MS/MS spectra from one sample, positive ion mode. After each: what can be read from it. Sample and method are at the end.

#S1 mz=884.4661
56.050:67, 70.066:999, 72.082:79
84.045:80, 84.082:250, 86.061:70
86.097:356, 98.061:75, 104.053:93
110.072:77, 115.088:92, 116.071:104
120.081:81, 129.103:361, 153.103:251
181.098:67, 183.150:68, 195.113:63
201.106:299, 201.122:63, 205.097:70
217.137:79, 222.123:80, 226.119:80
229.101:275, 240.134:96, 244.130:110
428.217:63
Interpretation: By mass alone: 153.103 C8H13N2O+, 129.103 C6H13N2O+, 120.081 C8H10N+, 116.071 C5H10NO2+, 110.072 C5H8N3+, 98.061 C5H8NO+, 86.097 C5H12N+, 86.061 C4H8NO+, 84.082 C5H10N+, 84.045 C4H6NO+. Formula: undetermined. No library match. It comes off at 4.9 min.

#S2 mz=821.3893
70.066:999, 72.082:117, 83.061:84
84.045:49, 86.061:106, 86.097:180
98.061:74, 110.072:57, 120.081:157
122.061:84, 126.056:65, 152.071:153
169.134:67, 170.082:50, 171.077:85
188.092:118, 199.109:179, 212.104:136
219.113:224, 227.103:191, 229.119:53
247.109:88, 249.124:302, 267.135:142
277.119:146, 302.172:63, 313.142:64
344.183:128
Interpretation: Tentative composition C37H57N8O11S+. This spectrum alone may not be enough to confirm it. It comes off at 5.0 min.
Peak formulas, by exact mass: 70.066 C4H8N+; 72.082 C4H10N+; 83.061 C4H7N2+; 84.045 C4H6NO+; 86.061 C4H8NO+; 86.097 C5H12N+; 98.061 C5H8NO+; 110.072 C5H8N3+; 120.081 C8H10N+; 122.061 C7H8NO+; 126.056 C6H8NO2+; 169.134 C9H17N2O+; 171.077 C7H11N2O3+; 188.092 C8H14NO4+; 212.104 C9H14N3O3+; 219.113 C12H15N2O2+; 249.124 C13H17N2O3+

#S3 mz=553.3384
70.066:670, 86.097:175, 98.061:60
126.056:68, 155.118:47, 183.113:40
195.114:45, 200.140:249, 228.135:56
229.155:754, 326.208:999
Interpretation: Tentatively CCC(C)C(NC(=O)C(N)CC(N)=O)C(=O)N1CCCC1C(=O)N1CCCC1C(=O)NC(CC(C)C)C(=O)O or a related isomer (C26H44N6O7, [M+H]+). Class: Polypeptides. A better scan would help confirm this. It comes off at 5.0 min.
Peak formulas, by exact mass: 70.066 C4H8N+; 86.097 C5H12N+; 98.061 C5H8NO+; 126.056 C6H8NO2+; 155.118 C8H15N2O+; 183.113 C9H15N2O2+; 195.114 C10H15N2O2+; 200.140 C9H18N3O2+; 228.135 C10H18N3O3+; 229.155 C11H21N2O3+; 326.208 C16H28N3O4+
Ranked candidates for C26H44N6O7 [M+H]+: 0.28 CCC(C)C(NC(=O)C(N)CC(N)=O)C(=O)N1CCCC1C(=O)N1CCCC1C(=O)NC(CC(C)C)C(=O)O; 0.08 CCC(C)C(NC(=O)C1CCCN1C(=O)C1CCCN1C(=O)C(NC(=O)C(N)CC(N)=O)C(C)CC)C(=O)O (in silico); 0.64 other

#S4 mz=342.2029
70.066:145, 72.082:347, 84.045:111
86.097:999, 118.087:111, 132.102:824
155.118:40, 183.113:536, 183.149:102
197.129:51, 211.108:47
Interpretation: C16H28N3O5+; most likely C16H27N3O5 as [M+H]+. No structure assigned. Class: Carboxylic acids and derivatives. It comes off at 5.0 min.
Peak formulas, by exact mass: 70.066 C4H8N+; 72.082 C4H10N+; 84.045 C4H6NO+; 86.097 C5H12N+; 118.087 C5H12NO2+; 132.102 C6H14NO2+; 155.118 C8H15N2O+ (loss of C8H13NO4); 183.113 C9H15N2O2+ (loss of C7H13NO3); 183.149 C10H19N2O+ (loss of C6H9NO4); 197.129 C10H17N2O2+ (loss of C6H11NO3); 211.108 C10H15N2O3+ (loss of C6H13NO2)
Ranked candidates for C16H27N3O5 [M+H]+: 0.09 CC(C)CC(NC(=O)C(NC(=O)C1CCC(=O)N1)C(C)C)C(=O)O (in silico); 0.04 CCC(C)C(NC(=O)C(NC(=O)C1CCC(=O)N1)C(C)C)C(=O)O (in silico); 0.87 other

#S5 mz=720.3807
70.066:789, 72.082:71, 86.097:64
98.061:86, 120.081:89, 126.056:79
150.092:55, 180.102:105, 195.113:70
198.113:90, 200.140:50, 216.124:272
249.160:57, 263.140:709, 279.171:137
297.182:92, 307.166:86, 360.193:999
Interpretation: By mass alone: 150.092 C9H12NO+, 126.056 C6H8NO2+, 120.081 C8H10N+, 98.061 C5H8NO+, 86.097 C5H12N+. Formula: undetermined. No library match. It comes off at 5.0 min.

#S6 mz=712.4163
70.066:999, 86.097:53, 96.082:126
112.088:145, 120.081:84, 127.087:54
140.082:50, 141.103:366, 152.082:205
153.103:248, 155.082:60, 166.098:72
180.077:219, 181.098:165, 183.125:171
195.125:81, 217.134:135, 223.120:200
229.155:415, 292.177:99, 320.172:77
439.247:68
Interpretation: By mass alone: 166.098 C8H12N3O+, 155.082 C7H11N2O2+, 153.103 C8H13N2O+, 152.082 C7H10N3O+, 141.103 C7H13N2O+, 140.082 C6H10N3O+, 127.087 C6H11N2O+, 120.081 C8H10N+, 112.088 C5H10N3+, 96.082 C6H10N+, 86.097 C5H12N+. Formula: undetermined. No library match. It comes off at 5.0 min.

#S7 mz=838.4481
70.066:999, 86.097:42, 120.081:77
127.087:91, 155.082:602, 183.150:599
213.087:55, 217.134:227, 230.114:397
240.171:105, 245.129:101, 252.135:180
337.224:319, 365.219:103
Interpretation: Tentatively CCC(C)C(NC(=O)C1CCCN1C(=O)CNC(=O)C1CCCN1C(=O)C(Cc1ccccc1)NC(=O)C1CCCN1)C(=O)N1CCCC1C(=O)NC(CC(N)=O)C(=O)O or a related isomer (C41H59N9O10, [M+H]+). Class: Peptidomimetics. It comes off at 5.1 min.
Peak formulas, by exact mass: 70.066 C4H8N+; 86.097 C5H12N+; 120.081 C8H10N+; 127.087 C6H11N2O+; 155.082 C7H11N2O2+; 183.150 C10H19N2O+; 213.087 C9H13N2O4+; 217.134 C13H17N2O+; 230.114 C9H16N3O4+; 240.171 C12H22N3O2+; 245.129 C14H17N2O2+; 252.135 C12H18N3O3+
Ranked candidates for C41H59N9O10 [M+H]+: 0.42 CCC(C)C(NC(=O)C1CCCN1C(=O)CNC(=O)C1CCCN1C(=O)C(Cc1ccccc1)NC(=O)C1CCCN1)C(=O)N1CCCC1C(=O)NC(CC(N)=O)C(=O)O; 0.03 CC(C)CC(NC(=O)C1CCCN1C(=O)CNC(=O)C1CCCN1C(=O)C(Cc1ccccc1)NC(=O)C1CCCN1)C(=O)N1CCCC1C(=O)NC(CC(N)=O)C(=O)O (in silico); 0.55 other

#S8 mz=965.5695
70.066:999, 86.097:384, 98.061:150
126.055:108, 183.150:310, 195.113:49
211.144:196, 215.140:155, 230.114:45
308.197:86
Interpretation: Tentative composition C45H77N10O13+. It comes off at 5.1 min.
Peak formulas, by exact mass: 70.066 C4H8N+; 86.097 C5H12N+; 98.061 C5H8NO+; 126.055 C6H8NO2+; 183.150 C10H19N2O+; 195.113 C10H15N2O2+; 211.144 C11H19N2O2+; 215.140 C10H19N2O3+; 230.114 C9H16N3O4+; 308.197 C16H26N3O3+
Ranked candidates for C45H76N10O13 [M+H]+: 0.12 CCC(C)C(N)C(=O)N1CCCC1C(=O)N1CCCC1C(=O)NC(CC(C)C)C(=O)NC(C(=O)NC(CCC(N)=O)C(=O)NC(C(=O)N1CCCC1C(=O)NC(C(=O)O)C(C)C)C(C)O)C(C)O; 0.88 other

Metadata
MS platform: Q Exactive
Preparation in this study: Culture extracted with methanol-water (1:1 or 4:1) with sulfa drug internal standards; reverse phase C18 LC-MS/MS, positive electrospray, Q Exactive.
Time: 18 h
Method: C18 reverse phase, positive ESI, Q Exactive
Treatment: chemical mixture added
Extract: methanol-water 1:1
Run type: medium control
Study: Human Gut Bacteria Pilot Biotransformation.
Tags: biotransformation, hamburger
MassIVE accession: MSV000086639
